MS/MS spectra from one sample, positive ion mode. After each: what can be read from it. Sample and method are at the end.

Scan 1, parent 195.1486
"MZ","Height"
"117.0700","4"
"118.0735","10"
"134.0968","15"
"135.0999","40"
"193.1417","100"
Tentative composition C11H19N2O+. This ion alone may not settle the call. Some main peaks are unassigned, so the spectrum may be mixed. Observed at 3.1 min.

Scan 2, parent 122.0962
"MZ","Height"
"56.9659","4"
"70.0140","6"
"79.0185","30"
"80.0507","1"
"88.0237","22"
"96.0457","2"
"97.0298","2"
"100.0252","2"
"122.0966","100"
The ion is C8H12N+. This scan alone may not settle the call. Observed at 2.8 min.

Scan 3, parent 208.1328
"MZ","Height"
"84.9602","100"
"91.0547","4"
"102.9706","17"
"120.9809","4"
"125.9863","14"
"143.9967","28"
Tentative composition C12H18NO2+. The call may need more than this one scan. Some main peaks are unassigned, so the spectrum may be mixed. Observed at 5.2 min.

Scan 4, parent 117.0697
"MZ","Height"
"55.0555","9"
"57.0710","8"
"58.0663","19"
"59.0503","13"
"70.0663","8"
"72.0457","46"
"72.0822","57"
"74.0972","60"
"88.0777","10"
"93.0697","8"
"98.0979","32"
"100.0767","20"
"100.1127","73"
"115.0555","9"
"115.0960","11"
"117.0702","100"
Fragments with one fitting formula: 115.0555 C9H7+, 55.0555 C4H7+. Observed at 3.6 min.

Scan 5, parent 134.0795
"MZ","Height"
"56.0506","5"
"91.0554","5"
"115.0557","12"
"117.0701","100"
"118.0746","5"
Unknown. Observed at 2.7 min.

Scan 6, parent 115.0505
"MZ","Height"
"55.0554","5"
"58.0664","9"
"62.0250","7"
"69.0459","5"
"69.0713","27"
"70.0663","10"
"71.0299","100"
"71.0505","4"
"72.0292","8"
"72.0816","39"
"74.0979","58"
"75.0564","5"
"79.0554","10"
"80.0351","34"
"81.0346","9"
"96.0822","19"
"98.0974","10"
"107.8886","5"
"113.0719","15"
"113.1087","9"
Fragments with one fitting formula: 75.0564 C2H7N2O+. Observed at 3.1 min.

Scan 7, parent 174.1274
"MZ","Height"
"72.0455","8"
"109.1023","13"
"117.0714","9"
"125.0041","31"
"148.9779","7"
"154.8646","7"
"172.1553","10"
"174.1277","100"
Tentative composition C12H16N+. Observed at 3.6 min.

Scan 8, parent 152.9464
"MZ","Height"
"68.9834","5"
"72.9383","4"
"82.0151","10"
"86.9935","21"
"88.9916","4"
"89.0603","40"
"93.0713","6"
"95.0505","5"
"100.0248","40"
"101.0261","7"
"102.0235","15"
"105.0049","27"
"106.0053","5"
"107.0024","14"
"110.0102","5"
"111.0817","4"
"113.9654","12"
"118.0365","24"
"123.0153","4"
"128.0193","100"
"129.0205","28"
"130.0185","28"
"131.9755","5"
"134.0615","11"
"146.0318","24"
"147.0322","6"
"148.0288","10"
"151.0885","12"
Unknown. Observed at 2.8 min.

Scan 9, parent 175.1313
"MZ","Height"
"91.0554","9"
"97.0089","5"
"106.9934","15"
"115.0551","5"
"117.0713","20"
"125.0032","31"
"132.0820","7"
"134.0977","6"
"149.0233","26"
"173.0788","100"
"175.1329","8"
Tentative composition C12H16N+. What was isolated is the M+1 isotope of that ion. Observed at 3.1 min.

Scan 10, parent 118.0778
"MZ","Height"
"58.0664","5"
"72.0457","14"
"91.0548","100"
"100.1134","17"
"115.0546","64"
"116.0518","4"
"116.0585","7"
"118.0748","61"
Fragments with one fitting formula: 91.0548 C7H7+. Commonly read as 91.0548 (benzyl or tropylium), though other structures fit. Observed at 3.1 min.

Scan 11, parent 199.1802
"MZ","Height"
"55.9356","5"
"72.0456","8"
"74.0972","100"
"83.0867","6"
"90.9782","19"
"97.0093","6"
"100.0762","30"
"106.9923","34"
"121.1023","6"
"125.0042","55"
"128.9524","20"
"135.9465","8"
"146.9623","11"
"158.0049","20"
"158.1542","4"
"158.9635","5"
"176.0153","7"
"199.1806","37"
C11H23N2O+; most likely C11H22N2O as [M+H]+. No structure assigned. Observed at 6.3 min.

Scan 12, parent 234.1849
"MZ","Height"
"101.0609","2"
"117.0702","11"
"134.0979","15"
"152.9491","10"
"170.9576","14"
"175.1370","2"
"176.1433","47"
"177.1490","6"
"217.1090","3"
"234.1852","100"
Tentative composition C15H24NO+. Confidence 0.69. Observed at 6.8 min.
Annotated peaks: m/z 117.0702 C9H9+; m/z 134.0979 C9H12N+; m/z 176.1433 C12H18N+ (loss of C3H6O); m/z 234.1852 C15H24NO+ precursor

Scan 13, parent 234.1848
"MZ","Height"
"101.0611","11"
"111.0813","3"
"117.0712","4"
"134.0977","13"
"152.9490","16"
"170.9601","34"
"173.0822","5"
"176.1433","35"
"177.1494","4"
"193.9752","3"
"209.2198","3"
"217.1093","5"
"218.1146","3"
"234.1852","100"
Tentative composition C15H24NO+. Observed at 6.5 min.

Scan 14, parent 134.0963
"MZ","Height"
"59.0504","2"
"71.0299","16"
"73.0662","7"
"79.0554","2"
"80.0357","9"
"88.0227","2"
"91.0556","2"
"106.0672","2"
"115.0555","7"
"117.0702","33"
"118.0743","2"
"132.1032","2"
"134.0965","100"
The ion is C9H12N+. Observed at 3.1 min.

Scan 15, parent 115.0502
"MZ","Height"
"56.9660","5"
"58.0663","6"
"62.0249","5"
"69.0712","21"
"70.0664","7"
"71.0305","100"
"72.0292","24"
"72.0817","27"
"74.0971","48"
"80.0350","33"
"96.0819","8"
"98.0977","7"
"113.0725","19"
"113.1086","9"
No confident match or formula. Observed at 2.7 min.

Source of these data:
Study organism: Law enforcement seizures, Powder
Study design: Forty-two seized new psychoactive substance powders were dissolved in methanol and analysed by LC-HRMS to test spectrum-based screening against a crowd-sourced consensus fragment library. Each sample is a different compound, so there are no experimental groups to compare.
Extract: methanol
Material: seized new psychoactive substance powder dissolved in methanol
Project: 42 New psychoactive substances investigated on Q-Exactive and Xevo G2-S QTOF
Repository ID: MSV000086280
